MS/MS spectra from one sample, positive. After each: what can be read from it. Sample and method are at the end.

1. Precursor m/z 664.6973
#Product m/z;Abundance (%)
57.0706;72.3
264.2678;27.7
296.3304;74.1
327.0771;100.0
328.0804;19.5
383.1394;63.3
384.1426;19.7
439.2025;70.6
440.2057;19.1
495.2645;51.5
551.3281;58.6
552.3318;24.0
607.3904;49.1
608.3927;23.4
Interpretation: No confident match or formula. It comes off at 5.2 min.

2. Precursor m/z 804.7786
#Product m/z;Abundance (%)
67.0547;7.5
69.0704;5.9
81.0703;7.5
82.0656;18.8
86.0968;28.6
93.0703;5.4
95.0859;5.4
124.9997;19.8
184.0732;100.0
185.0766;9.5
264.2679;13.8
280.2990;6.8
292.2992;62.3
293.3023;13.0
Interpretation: By mass alone: 95.0859 C7H11+, 93.0703 C7H9+, 86.0968 C5H12N+, 82.0656 C5H8N+, 81.0703 C6H9+, 69.0704 C5H9+, 67.0547 C5H7+. It comes off at 5.3 min.

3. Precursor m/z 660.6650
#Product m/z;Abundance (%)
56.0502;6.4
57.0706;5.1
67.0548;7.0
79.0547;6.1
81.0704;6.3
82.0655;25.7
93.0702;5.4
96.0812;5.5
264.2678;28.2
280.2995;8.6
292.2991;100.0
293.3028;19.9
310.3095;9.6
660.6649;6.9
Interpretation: The ion is C44H86NO2+. It comes off at 5.4 min.

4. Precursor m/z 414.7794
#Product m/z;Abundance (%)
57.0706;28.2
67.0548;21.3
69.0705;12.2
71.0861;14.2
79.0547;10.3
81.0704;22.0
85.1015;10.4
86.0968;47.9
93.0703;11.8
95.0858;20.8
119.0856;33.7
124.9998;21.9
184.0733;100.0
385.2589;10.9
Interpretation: By mass alone: 119.0856 C9H11+, 95.0858 C7H11+, 93.0703 C7H9+, 86.0968 C5H12N+, 85.1015 C6H13+, 81.0704 C6H9+, 79.0547 C6H7+, 71.0861 C5H11+, 69.0705 C5H9+, 67.0548 C5H7+. It comes off at 5.7 min.

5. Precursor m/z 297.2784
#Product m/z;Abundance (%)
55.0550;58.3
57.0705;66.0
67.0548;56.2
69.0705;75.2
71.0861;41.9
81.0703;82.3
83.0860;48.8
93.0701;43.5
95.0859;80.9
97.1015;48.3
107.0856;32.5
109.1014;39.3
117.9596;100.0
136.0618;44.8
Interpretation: The ion is C19H37O2+. It comes off at 5.8 min.
Fragment ions: 109.1014 C8H13+ loss of C11H24O2; 107.0856 C8H11+ loss of C11H26O2; 97.1015 C7H13+; 95.0859 C7H11+; 93.0701 C7H9+; 83.0860 C6H11+; 81.0703 C6H9+; 71.0861 C5H11+; 69.0705 C5H9+; 67.0548 C5H7+; 57.0705 C4H9+; 55.0550 C4H7+

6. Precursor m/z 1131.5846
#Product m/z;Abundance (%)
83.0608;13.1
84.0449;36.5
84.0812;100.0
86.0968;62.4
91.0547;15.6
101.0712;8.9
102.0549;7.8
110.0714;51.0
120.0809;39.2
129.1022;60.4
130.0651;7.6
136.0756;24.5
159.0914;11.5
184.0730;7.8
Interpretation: By mass alone: 136.0756 C8H10NO+, 130.0651 C9H8N+, 129.1022 C6H13N2O+, 120.0809 C8H10N+, 110.0714 C5H8N3+, 102.0549 C4H8NO2+, 101.0712 C4H9N2O+, 91.0547 C7H7+, 86.0968 C5H12N+, 84.0812 C5H10N+, 84.0449 C4H6NO+, 83.0608 C4H7N2+. Often a marker: 136.0756 (tyrosine immonium), 120.0809 (phenylalanine immonium), 110.0714 (histidine immonium); isomers are possible. It comes off at 5.8 min.

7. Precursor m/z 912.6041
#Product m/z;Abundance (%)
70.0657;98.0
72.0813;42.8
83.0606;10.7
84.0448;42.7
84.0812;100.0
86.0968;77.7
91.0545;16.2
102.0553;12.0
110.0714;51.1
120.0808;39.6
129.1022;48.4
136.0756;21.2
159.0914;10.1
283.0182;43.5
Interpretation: By mass alone: 136.0756 C8H10NO+, 129.1022 C6H13N2O+, 120.0808 C8H10N+, 110.0714 C5H8N3+, 102.0553 C4H8NO2+, 91.0545 C7H7+, 86.0968 C5H12N+, 84.0812 C5H10N+, 84.0448 C4H6NO+, 83.0606 C4H7N2+, 72.0813 C4H10N+, 70.0657 C4H8N+. Often a marker: 136.0756 (tyrosine immonium), 120.0808 (phenylalanine immonium), 110.0714 (histidine immonium); isomers are possible. It comes off at 5.8 min.

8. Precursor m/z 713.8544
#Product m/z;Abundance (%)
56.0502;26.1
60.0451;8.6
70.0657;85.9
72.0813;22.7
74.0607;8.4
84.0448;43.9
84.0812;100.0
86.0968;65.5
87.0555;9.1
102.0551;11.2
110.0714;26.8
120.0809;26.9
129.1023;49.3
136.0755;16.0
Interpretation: By mass alone: 136.0755 C8H10NO+, 129.1023 C6H13N2O+, 120.0809 C8H10N+, 110.0714 C5H8N3+, 102.0551 C4H8NO2+, 87.0555 C3H7N2O+, 86.0968 C5H12N+, 84.0812 C5H10N+, 84.0448 C4H6NO+, 74.0607 C3H8NO+, 72.0813 C4H10N+, 70.0657 C4H8N+. Often a marker: 136.0755 (tyrosine immonium), 120.0809 (phenylalanine immonium), 110.0714 (histidine immonium); isomers are possible. It comes off at 5.8 min.

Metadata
Acquired on: Q Exactive Plus
Method: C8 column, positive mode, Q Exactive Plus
Run type: blank
Study: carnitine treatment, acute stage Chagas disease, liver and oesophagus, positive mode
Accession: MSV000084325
